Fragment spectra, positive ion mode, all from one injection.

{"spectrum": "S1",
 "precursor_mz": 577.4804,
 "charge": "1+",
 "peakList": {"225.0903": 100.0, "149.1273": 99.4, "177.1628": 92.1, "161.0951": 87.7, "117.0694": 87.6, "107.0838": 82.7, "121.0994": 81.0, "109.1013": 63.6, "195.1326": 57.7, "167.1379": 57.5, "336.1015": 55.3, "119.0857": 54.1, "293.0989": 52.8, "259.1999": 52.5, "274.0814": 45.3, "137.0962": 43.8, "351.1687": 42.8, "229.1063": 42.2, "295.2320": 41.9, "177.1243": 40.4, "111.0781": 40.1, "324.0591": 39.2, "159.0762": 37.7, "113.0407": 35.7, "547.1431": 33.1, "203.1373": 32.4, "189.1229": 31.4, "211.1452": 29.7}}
Ion formula probably C36H65O5+. RT = 1502 s

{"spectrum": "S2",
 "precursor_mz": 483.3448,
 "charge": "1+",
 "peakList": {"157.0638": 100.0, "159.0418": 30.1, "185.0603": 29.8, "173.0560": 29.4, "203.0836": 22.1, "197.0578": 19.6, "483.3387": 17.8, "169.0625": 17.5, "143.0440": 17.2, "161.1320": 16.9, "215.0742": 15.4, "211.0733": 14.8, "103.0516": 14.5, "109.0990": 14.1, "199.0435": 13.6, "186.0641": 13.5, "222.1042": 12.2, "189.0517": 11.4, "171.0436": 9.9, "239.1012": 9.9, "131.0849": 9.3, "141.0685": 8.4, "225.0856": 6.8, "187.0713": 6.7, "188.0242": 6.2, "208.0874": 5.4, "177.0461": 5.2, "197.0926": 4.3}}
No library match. Formula: undetermined. By mass alone: 161.1320 C12H17+, 143.0440 C5H7N2O3+, 131.0849 C10H11+. RT = 1496 s

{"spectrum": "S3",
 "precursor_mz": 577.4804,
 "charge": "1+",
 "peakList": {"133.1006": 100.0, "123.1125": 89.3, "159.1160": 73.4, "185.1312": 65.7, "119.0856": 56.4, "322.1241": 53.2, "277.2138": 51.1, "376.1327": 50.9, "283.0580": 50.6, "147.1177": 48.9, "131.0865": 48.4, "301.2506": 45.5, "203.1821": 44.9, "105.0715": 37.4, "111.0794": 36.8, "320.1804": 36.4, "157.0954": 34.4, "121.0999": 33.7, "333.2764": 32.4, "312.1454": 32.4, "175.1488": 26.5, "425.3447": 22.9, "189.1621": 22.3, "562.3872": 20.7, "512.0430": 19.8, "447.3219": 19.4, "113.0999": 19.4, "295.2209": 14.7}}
Ion formula probably C36H65O5+. RT = 1497 s

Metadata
Species named by the depositors: Environmental
MS platform: Agilent 6545 LC/Q-TOF
Treatment: Clonazepam
Medium: GAM medium
Dataset: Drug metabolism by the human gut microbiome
